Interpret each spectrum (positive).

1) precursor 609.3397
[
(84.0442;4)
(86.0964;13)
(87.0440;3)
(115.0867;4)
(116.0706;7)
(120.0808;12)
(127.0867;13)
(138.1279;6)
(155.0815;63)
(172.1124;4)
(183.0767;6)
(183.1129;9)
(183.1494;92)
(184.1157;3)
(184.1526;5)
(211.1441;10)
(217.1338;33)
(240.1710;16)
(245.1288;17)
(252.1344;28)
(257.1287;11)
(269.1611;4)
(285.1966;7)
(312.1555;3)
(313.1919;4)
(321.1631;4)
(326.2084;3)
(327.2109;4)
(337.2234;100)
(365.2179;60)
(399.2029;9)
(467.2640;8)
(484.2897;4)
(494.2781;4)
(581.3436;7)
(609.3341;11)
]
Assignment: Best ion formula, uncertain: C32H45N6O6+. It comes off at 4.6 min.
Assigned peaks: 609.3341: precursor | 581.3436: C31H45N6O5+ loss of CO | 467.2640: C26H35N4O4+ | 399.2029: C21H27N4O4+ | 365.2179: C18H29N4O4+ | 337.2234: C17H29N4O3+ | 327.2109: C25H27+ | 321.1631: C25H21+ | 285.1966: C18H25N2O+ | 257.1287: C15H17N2O2+ | 252.1344: C12H18N3O3+ | 245.1288: C14H17N2O2+ | 240.1710: C12H22N3O2+ | 217.1338: C13H17N2O+ | 211.1441: C11H19N2O2+ | 183.1494: C10H19N2O+ | 183.1129: C9H15N2O2+ | 183.0767: C8H11N2O3+ | 155.0815: C7H11N2O2+ | 138.1279: C9H16N+ | 127.0867: C6H11N2O+ | 120.0808: C8H10N+ | 116.0706: C5H10NO2+ | 86.0964: C5H12N+

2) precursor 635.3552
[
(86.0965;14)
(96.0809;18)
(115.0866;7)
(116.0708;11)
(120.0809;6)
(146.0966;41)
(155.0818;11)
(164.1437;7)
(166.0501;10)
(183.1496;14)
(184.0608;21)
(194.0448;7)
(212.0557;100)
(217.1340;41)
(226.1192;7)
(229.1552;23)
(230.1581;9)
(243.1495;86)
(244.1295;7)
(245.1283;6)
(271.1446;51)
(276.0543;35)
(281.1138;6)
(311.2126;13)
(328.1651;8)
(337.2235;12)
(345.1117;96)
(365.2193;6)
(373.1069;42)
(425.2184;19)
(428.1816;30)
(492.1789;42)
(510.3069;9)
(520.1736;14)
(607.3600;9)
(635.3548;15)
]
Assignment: Low-mass fragments fit 164.1437 C11H18N+, 155.0818 C7H11N2O2+, 146.0966 C10H12N+, 120.0809 C8H10N+, 116.0708 C5H10NO2+, 115.0866 C5H11N2O+, 96.0809 C6H10N+, 86.0965 C5H12N+. No formula scored well. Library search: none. It comes off at 4.7 min.

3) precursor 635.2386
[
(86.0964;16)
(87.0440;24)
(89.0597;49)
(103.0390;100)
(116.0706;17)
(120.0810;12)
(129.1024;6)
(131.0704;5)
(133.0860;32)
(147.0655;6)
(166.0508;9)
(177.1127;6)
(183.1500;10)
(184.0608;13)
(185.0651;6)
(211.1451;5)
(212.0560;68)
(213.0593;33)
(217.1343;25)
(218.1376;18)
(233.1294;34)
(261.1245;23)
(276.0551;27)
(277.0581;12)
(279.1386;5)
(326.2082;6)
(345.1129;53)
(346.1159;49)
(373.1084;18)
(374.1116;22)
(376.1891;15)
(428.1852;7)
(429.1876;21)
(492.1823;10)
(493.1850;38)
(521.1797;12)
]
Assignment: Ion C29H39N4O10S+, likely [M+H]+ of C29H38N4O10S; structure open. A better scan would help confirm this. It comes off at 4.7 min.
Assigned peaks: 521.1797: C27H27N3O8+• | 376.1891: C16H30N3O5S+ | 374.1116: C12H24NO10S+ | 373.1084: C18H19N3O4S+• | 346.1159: C11H24NO9S+ | 326.2082: C16H28N3O4+ | 261.1245: C14H17N2O3+ | 233.1294: C13H17N2O2+ | 217.1343: C13H17N2O+ | 212.0560: C9H10NO5+ | 211.1451: C11H19N2O2+ | 184.0608: C8H10NO4+ | 183.1500: C10H19N2O+ | 166.0508: C8H8NO3+ | 147.0655: C6H11O4+ | 131.0704: C6H11O3+ | 129.1024: C6H13N2O+ | 120.0810: C8H10N+ | 116.0706: C5H10NO2+ | 103.0390: C4H7O3+ | 89.0597: C4H9O2+ | 87.0440: C4H7O2+ | 86.0964: C5H12N+

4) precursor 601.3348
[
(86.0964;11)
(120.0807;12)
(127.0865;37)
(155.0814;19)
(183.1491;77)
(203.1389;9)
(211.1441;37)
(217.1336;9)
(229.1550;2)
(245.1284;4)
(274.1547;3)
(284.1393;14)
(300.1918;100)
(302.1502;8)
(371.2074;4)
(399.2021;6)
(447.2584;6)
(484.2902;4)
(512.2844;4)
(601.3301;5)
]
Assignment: Ion C30H45N6O7+, likely [M+H]+ of C30H44N6O7; structure open. Likely class: Polypeptides. A better scan would help confirm this. It comes off at 4.8 min.
Assigned peaks: 601.3301: precursor | 484.2902: C26H38N5O4+ | 447.2584: C23H35N4O5+ | 399.2021: C21H27N4O4+ | 302.1502: C16H20N3O3+ | 300.1918: C14H26N3O4+ | 284.1393: C16H18N3O2+ | 245.1284: C14H17N2O2+ | 217.1336: C13H17N2O+ | 211.1441: C11H19N2O2+ | 203.1389: C9H19N2O3+ | 183.1491: C10H19N2O+ | 155.0814: C7H11N2O2+ | 127.0865: C6H11N2O+ | 120.0807: C8H10N+ | 86.0964: C5H12N+

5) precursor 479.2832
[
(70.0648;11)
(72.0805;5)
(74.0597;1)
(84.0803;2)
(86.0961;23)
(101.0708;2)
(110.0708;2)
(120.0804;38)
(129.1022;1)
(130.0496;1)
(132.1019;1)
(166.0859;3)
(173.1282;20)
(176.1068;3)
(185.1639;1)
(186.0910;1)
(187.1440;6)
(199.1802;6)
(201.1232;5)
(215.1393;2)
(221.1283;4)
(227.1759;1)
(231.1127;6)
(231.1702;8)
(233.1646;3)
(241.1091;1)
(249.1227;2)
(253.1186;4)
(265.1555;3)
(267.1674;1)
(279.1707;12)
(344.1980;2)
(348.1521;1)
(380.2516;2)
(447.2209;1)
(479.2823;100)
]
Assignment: Low-mass fragments fit 120.0804 C8H10N+, 86.0961 C5H12N+, 84.0803 C5H10N+, 72.0805 C4H10N+, 70.0648 C4H8N+. Commonly read as 120.0804 (phenylalanine immonium), 86.0961 (leucine or isoleucine immonium), 70.0648 (proline immonium), though other structures fit. No formula scored well. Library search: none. It comes off at 4.8 min.

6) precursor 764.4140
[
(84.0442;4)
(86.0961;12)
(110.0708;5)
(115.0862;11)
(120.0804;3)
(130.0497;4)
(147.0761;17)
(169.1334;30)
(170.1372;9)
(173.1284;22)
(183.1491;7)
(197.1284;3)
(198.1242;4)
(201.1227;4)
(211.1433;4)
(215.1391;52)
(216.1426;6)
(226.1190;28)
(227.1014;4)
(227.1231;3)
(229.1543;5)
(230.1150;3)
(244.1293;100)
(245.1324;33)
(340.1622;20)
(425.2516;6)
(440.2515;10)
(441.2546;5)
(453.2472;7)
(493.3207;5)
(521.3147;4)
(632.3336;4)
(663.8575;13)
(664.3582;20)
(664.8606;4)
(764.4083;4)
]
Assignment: Low-mass fragments fit 173.1284 C8H17N2O2+, 147.0761 C5H11N2O3+, 115.0862 C5H11N2O+, 86.0961 C5H12N+. No formula scored well. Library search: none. It comes off at 4.8 min.

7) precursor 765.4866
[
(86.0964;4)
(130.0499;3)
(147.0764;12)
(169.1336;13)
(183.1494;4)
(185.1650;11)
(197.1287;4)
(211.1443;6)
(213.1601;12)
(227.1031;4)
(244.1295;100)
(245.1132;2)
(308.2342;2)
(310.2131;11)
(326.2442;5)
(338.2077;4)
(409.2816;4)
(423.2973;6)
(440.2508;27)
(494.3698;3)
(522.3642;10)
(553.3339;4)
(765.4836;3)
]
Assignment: Ion C37H65N8O9+, likely [M+H]+ of C37H64N8O9; structure open. It comes off at 4.9 min.
Assigned peaks: 765.4836: precursor | 440.2508: C20H34N5O6+ | 326.2442: C17H32N3O3+ | 310.2131: C16H28N3O3+ | 244.1295: C10H18N3O4+ | 213.1601: C11H21N2O2+ | 211.1443: C11H19N2O2+ | 197.1287: C10H17N2O2+ | 185.1650: C10H21N2O+ | 183.1494: C10H19N2O+ | 169.1336: C9H17N2O+ | 147.0764: C5H11N2O3+ | 86.0964: C5H12N+

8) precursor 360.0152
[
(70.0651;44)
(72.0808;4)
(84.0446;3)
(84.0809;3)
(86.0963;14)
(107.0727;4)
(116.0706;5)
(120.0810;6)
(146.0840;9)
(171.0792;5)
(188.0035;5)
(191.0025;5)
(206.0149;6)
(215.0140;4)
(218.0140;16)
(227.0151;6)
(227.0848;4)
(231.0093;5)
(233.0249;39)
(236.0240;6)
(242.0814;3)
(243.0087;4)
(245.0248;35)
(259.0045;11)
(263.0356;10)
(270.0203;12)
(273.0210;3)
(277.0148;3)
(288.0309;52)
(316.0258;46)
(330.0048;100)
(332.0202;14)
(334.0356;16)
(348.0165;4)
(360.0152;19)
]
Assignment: Mass differences fit CO to 332.0202, CH2O to 330.0048, CO2 to 316.0258. Low-mass fragments fit 120.0810 C8H10N+, 86.0963 C5H12N+, 70.0651 C4H8N+. Commonly read as 70.0651 (proline immonium), though other structures fit. Ranked ion formulas (unconfirmed): C13H12Cl2N3O5+ (90% of fragment height). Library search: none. It comes off at 4.9 min.

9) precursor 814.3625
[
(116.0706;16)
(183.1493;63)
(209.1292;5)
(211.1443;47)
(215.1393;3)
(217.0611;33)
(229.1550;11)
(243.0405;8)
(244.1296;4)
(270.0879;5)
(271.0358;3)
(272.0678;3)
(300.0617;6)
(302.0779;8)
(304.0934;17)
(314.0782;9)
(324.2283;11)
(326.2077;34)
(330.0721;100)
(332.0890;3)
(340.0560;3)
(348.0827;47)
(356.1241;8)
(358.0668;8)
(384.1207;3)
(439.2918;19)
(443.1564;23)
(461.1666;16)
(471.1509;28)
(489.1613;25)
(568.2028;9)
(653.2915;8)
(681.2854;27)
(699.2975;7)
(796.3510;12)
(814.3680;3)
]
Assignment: Mass differences fit H2O to 796.3510. Low-mass fragments fit 116.0706 C5H10NO2+. No formula scored well. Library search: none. It comes off at 4.9 min.

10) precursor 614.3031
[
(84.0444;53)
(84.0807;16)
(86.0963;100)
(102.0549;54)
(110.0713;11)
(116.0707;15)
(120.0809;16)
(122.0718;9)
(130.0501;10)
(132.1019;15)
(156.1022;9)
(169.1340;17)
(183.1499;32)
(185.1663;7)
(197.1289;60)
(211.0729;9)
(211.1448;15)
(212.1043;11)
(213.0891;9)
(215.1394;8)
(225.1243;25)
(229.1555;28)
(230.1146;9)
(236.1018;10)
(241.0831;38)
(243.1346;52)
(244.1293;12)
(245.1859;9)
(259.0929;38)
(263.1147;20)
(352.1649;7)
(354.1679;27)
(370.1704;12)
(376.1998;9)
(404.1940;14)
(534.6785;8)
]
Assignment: Ion C27H44N5O11+, likely [M+H]+ of C27H43N5O11; structure open. Likely class: Polypeptides. It comes off at 5.0 min.
Chance of each structure for C27H43N5O11 [M+H]+: CC(C)CC(NC(=O)C(CCC(=O)O)NC(=O)C(CCC(=O)O)NC(=O)C(CC(C)C)NC(=O)C1CCC(=O)N1)C(=O)O (in silico): 0.11 | CCC(C)C(NC(=O)C(CCC(=O)O)NC(=O)C(CCC(=O)O)NC(=O)C(NC(=O)C1CCC(=O)N1)C(C)CC)C(=O)O (in silico): 0.05 | not listed: 0.84
Assigned peaks: 404.1940: C19H26N5O5+ | 370.1704: C14H28NO10+ | 354.1679: C18H26O7+• | 263.1147: C12H15N4O3+ | 259.0929: C10H15N2O6+ | 245.1859: C12H25N2O3+ | 244.1293: C10H18N3O4+ | 243.1346: C11H19N2O4+ | 229.1555: C11H21N2O3+ | 225.1243: C11H17N2O3+ | 215.1394: C10H19N2O3+ | 212.1043: C11H16O4+• | 211.1448: C11H19N2O2+ | 197.1289: C10H17N2O2+ | 183.1499: C10H19N2O+ | 169.1340: C9H17N2O+ | 156.1022: C8H14NO2+ | 132.1019: C6H14NO2+ | 130.0501: C5H8NO3+ | 122.0718: C6H8N3+ | 120.0809: C8H10N+ | 116.0707: C5H10NO2+ | 110.0713: C5H8N3+ | 102.0549: C4H8NO2+ | 86.0963: C5H12N+ | 84.0807: C5H10N+ | 84.0444: C4H6NO+

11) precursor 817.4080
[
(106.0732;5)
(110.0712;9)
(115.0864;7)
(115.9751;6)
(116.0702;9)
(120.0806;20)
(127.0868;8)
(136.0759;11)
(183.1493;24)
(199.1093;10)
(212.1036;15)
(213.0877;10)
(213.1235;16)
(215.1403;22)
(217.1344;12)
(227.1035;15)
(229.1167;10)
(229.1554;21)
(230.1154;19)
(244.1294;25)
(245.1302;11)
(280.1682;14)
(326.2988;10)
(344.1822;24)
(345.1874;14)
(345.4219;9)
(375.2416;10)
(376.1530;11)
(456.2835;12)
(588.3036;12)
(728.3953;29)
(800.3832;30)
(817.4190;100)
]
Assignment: Best ion formula, uncertain: C36H58N8NaO12+. Another ion of the same compound would help confirm this. It comes off at 5.0 min.
Assigned peaks: 800.3832: C36H55N7NaO12+ loss of NH3 | 244.1294: C10H18N3O4+ | 217.1344: C13H17N2O+ | 215.1403: C13H20NaO+ | 213.1235: C10H17N2O3+ | 212.1036: C9H14N3O3+ | 199.1093: C12H16NaO+ | 183.1493: C10H19N2O+ | 136.0759: C8H10NO+ | 127.0868: C6H11N2O+ | 120.0806: C8H10N+ | 116.0702: C5H10NO2+ | 115.0864: C5H11N2O+ | 110.0712: C5H8N3+

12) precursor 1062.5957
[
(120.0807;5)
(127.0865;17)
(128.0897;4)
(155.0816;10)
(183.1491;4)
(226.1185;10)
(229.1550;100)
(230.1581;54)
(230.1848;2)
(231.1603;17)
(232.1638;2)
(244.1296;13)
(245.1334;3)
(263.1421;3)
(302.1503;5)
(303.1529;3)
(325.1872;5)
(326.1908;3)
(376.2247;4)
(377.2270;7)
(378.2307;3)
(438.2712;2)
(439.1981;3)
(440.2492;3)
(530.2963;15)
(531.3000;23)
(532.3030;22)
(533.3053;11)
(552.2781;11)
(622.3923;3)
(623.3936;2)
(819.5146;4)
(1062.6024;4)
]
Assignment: Low-mass fragments fit 155.0816 C7H11N2O2+, 127.0865 C6H11N2O+, 120.0807 C8H10N+. No formula scored well. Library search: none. It comes off at 5.0 min.

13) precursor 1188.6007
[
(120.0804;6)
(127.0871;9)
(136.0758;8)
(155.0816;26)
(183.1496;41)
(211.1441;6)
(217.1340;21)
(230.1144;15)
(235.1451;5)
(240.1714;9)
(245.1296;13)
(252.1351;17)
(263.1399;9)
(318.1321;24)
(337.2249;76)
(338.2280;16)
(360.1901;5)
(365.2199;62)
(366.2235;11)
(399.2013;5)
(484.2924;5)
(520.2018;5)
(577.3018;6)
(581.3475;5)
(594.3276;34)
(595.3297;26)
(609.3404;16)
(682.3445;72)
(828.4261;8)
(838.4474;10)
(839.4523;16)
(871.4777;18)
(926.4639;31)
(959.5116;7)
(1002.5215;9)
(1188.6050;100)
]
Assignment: Low-mass fragments fit 155.0816 C7H11N2O2+, 136.0758 C8H10NO+, 127.0871 C6H11N2O+, 120.0804 C8H10N+. No formula scored well. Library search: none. It comes off at 5.1 min.

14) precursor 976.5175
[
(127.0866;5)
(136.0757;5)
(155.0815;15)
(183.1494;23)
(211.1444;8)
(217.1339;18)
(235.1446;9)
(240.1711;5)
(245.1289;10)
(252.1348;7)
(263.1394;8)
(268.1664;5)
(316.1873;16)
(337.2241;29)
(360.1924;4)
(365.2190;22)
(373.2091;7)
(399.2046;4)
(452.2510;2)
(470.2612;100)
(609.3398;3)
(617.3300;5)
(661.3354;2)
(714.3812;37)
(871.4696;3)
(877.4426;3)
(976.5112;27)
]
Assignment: Ion C49H70N9O12+, likely [M+H]+ of C49H69N9O12; structure open. It comes off at 5.1 min.
Assigned peaks: 976.5112: precursor | 337.2241: C17H29N4O3+ | 268.1664: C13H22N3O3+ | 263.1394: C14H19N2O3+ | 252.1348: C12H18N3O3+ | 245.1289: C14H17N2O2+ | 240.1711: C12H22N3O2+ | 235.1446: C13H19N2O2+ | 217.1339: C13H17N2O+ | 211.1444: C11H19N2O2+ | 183.1494: C10H19N2O+ | 155.0815: C7H11N2O2+ | 136.0757: C8H10NO+ | 127.0866: C6H11N2O+

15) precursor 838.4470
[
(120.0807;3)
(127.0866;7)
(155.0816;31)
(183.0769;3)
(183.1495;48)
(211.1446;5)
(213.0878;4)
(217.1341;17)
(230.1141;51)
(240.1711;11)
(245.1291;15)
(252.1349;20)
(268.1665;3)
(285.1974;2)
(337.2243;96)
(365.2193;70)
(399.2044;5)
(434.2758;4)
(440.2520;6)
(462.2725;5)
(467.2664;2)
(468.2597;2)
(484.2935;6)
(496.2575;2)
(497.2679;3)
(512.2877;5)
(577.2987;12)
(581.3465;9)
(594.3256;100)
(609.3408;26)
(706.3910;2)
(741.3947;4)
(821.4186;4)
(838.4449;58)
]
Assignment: Tentatively CCC(C)C(NC(=O)C1CCCN1C(=O)CNC(=O)C1CCCN1C(=O)C(Cc1ccccc1)NC(=O)C1CCCN1)C(=O)N1CCCC1C(=O)NC(CC(N)=O)C(=O)O or a related isomer (C41H59N9O10, [M+H]+). Likely class: Peptidomimetics. It comes off at 5.1 min.
Chance of each structure for C41H59N9O10 [M+H]+: CCC(C)C(NC(=O)C1CCCN1C(=O)CNC(=O)C1CCCN1C(=O)C(Cc1ccccc1)NC(=O)C1CCCN1)C(=O)N1CCCC1C(=O)NC(CC(N)=O)C(=O)O: 0.50 | CC(C)CC(NC(=O)C1CCCN1C(=O)CNC(=O)C1CCCN1C(=O)C(Cc1ccccc1)NC(=O)C1CCCN1)C(=O)N1CCCC1C(=O)NC(CC(N)=O)C(=O)O (in silico): 0.05 | not listed: 0.45
Assigned peaks: 838.4449: precursor | 741.3947: C36H53N8O9+ loss of C5H7NO | 337.2243: C17H29N4O3+ | 252.1349: C12H18N3O3+ | 245.1291: C14H17N2O2+ | 240.1711: C12H22N3O2+ | 217.1341: C13H17N2O+ | 211.1446: C11H19N2O2+ | 183.1495: C10H19N2O+ | 155.0816: C7H11N2O2+ | 127.0866: C6H11N2O+

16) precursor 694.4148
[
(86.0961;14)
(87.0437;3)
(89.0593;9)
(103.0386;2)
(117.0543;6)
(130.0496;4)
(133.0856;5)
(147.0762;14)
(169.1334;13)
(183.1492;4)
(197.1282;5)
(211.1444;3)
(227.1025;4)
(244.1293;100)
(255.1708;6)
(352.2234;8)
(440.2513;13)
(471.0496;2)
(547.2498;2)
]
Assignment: Ion C33H56N7O9+, likely [M+H]+ of C33H55N7O9; structure open. It comes off at 5.2 min.
Assigned peaks: 440.2513: C20H34N5O6+ | 255.1708: C13H23N2O3+ | 244.1293: C10H18N3O4+ | 227.1025: C10H15N2O4+ | 197.1282: C10H17N2O2+ | 183.1492: C10H19N2O+ | 169.1334: C9H17N2O+ | 147.0762: C5H11N2O3+ | 117.0543: C5H9O3+ | 86.0961: C5H12N+

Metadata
Organism or sample type: Escherichia coli
Mass spectrometer: Orbitrap ID-X
Sample metadata: method: Orbitrap ID-X LC-MS/MS; extract: XAD resin
Title: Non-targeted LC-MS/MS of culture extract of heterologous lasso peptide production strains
